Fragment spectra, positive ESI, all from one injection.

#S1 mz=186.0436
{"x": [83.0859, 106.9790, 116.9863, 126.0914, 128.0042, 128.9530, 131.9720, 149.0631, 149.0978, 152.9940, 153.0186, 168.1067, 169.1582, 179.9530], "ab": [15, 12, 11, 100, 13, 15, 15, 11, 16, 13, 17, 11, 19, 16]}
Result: Formula: undetermined. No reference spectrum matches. Observed at 149 s.

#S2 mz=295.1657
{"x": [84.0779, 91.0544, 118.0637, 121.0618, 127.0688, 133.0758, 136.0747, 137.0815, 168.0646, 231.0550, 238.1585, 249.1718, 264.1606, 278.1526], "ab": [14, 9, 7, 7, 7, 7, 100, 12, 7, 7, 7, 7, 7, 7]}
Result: Likely formula C15H22N2O4 ([M+H]+, ion C15H23N2O4+). Class: Carboxylic acids and derivatives. Estimated probability 0.80. Observed at 145 s.
Annotated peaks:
  91.0544 C7H7+
  118.0637 C8H8N+
  133.0758 C8H9N2+
  136.0747 C8H10NO+
  168.0646 C8H10NO3+

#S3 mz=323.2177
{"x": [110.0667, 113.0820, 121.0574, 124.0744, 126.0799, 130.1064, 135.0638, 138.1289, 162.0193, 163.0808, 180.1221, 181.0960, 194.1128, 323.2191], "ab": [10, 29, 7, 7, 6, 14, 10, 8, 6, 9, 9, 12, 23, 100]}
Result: Formula: undetermined. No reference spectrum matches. Observed at 147 s.

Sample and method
Sample origin: Homo sapiens
Instrument: maXis
Study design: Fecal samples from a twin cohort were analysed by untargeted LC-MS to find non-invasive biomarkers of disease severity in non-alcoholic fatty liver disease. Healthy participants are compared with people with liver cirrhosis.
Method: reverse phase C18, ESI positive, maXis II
Material: feces
Clinical group: healthy
Extract: methanol-water (1:1)
Study: twin study
Accession: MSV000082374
